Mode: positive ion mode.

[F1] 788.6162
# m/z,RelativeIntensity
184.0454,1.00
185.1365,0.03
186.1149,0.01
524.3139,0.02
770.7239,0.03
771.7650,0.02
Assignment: Ion formula probably C44H87NO8P+. RT = 22.1 min

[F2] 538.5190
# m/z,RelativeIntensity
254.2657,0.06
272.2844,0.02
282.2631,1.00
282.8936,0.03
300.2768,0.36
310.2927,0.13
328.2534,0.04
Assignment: Composition C34H68NO3+; not identified further. This scan alone may not settle the call. Much of the strong signal is not assigned to this ion. RT = 22.2 min

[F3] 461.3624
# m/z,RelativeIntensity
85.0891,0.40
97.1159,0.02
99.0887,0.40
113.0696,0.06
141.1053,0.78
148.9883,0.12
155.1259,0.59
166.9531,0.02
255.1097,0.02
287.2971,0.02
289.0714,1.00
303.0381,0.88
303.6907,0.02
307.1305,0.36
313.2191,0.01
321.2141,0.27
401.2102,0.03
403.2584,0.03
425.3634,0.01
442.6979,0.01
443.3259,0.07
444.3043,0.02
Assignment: Ion formula probably C29H49O4+. This scan alone may not settle the call. Much of the strong signal is not assigned to this ion. RT = 22.4 min

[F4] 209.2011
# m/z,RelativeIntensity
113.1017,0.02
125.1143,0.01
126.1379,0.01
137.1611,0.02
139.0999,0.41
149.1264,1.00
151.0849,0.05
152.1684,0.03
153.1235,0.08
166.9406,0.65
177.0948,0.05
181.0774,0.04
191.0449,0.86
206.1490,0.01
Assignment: Composition C13H25N2+; not identified further. This scan alone may not settle the call. Much of the strong signal is not assigned to this ion. RT = 22.4 min

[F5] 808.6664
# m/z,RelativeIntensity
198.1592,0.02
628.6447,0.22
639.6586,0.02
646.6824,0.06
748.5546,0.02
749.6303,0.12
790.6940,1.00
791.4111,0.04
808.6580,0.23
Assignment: Composition C48H90NO8+; not identified further. This scan alone may not settle the call. Much of the strong signal is not assigned to this ion. RT = 22.4 min

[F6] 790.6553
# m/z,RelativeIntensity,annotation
184.0735,0.02,
250.2534,0.11,C17H32N+
252.2691,0.02,
262.2534,1.00,C18H32N+
264.2689,0.22,C18H34N+
280.2640,0.11,C18H34NO+
282.2797,0.02,
598.5934,0.02,
610.5936,0.04,
612.6085,0.05,C42H78NO+
628.6039,0.04,
790.6573,0.01,C48H88NO7+ (precursor)
Assignment: A weak lead: HexCer 42:3;O2, C48H89NO8, [M+H-H2O]+. Confidence 0.57. RT = 22.4 min

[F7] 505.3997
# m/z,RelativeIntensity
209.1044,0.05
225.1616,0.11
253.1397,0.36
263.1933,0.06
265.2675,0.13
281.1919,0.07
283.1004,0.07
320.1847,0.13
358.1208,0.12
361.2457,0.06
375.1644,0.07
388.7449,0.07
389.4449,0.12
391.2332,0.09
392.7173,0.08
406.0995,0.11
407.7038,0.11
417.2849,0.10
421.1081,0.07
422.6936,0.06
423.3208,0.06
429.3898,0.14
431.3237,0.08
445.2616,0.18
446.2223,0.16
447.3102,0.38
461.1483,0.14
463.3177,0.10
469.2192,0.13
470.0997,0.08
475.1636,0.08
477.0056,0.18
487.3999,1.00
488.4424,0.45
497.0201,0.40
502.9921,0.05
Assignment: Ion formula probably C30H53N2O4+. This scan alone may not settle the call. RT = 22.5 min

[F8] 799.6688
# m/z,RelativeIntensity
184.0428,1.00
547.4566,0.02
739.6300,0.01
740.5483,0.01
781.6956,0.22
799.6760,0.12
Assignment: A weak lead: SM 41:2;O2, C46H92N2O6P, [M]+. This scan alone may not settle the call. Confidence 0.50. RT = 22.5 min

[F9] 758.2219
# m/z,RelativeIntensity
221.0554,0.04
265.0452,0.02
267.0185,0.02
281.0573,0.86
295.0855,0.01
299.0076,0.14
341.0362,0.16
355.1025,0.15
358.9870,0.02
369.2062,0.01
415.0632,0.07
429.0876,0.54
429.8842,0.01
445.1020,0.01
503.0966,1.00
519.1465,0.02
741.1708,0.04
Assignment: Reads as siloxane background ion. This scan alone may not settle the call. Confidence 0.93. RT = 22.6 min

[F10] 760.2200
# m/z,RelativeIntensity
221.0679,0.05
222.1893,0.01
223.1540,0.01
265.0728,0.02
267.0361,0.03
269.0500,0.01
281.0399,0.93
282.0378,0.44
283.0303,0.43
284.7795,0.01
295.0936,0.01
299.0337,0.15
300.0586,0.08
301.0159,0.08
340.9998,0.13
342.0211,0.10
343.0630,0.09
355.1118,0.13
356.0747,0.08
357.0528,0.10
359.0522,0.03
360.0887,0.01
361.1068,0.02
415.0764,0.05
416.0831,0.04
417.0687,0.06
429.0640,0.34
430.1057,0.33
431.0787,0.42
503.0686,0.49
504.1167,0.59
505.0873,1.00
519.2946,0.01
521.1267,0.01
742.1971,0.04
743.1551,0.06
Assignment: Reads as siloxane background ion. This scan alone may not settle the call. Confidence 0.93. RT = 22.7 min

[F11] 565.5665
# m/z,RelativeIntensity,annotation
281.2957,0.27,C18H37N2+
282.2795,0.98,C18H36NO+
299.3062,0.42,C18H39N2O+
309.3271,0.26,C20H41N2+
310.3108,1.00,C20H40NO+
327.3375,0.43,C20H43N2O+
547.5580,0.01,
565.5673,0.04,C36H73N2O2+ (precursor)
Assignment: Likely N-[2-(hexadecanoylamino)ethyl]octadecanamide, CCCCCCCCCCCCCCCCCC(=O)NCCNC(=O)CCCCCCCCCCCCCCC or a close isomer (C36H72N2O2, [M+H]+). Class: Fatty Acyls. Confidence 0.73. RT = 22.7 min.
Chance of each structure for C36H72N2O2 [M+H]+: N-[2-(hexadecanoylamino)ethyl]octadecanamide, CCCCCCCCCCCCCCCCCC(=O)NCCNC(=O)CCCCCCCCCCCCCCC (73%); something else (27%)

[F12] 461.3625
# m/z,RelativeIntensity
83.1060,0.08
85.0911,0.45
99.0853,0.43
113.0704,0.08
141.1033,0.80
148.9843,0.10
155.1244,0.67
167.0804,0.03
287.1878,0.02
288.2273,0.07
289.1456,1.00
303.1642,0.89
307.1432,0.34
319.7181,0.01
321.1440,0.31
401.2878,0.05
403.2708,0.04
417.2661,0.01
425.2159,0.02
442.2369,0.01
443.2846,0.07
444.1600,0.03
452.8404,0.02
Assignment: Composition C29H49O4+; not identified further. This scan alone may not settle the call. Much of the strong signal is not assigned to this ion. RT = 22.9 min

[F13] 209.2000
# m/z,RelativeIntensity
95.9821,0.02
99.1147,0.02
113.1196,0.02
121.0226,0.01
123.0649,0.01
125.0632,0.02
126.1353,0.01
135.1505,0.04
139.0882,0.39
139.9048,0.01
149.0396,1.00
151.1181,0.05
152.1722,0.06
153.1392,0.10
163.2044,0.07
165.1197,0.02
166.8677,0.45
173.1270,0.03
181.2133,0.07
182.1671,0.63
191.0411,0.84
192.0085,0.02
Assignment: Reads as siloxane background ion. This scan alone may not settle the call. Confidence 0.93. RT = 22.9 min

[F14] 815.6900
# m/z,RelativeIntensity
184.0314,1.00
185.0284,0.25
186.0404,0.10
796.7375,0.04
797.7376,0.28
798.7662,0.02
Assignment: A weak lead: SM 42:2;O2, C47H93N2O6P, [M+H]+. What was isolated is the M+2 isotope of that ion. Confidence 0.58. RT = 23.1 min

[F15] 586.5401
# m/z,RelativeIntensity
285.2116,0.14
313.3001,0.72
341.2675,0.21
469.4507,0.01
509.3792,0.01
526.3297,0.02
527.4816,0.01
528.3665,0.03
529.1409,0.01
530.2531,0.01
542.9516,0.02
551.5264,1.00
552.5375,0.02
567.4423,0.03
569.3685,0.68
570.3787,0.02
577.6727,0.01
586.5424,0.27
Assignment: Ion formula probably C35H72NO5+. RT = 23.1 min

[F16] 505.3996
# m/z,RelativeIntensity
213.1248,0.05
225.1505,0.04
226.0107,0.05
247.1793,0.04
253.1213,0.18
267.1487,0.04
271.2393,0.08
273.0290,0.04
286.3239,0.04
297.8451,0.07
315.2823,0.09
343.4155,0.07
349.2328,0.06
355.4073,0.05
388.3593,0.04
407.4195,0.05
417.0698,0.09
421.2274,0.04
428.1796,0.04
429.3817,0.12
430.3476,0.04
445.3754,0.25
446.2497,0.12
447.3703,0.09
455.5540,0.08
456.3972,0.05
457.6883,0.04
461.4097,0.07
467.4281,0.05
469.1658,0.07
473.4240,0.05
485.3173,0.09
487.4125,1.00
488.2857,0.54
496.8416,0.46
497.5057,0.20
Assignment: Ion formula probably C30H53N2O4+. This scan alone may not settle the call. RT = 23.1 min

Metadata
Species: Homo sapiens
Acquired on: LTQ Velos ETD
Study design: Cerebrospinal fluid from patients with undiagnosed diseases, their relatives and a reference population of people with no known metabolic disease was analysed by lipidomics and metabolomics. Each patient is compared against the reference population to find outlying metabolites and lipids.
Sample metadata: material: cerebrospinal fluid; clinical group: reference population, no known metabolic disease; method: LC-MS/MS lipidomics, positive mode
Title: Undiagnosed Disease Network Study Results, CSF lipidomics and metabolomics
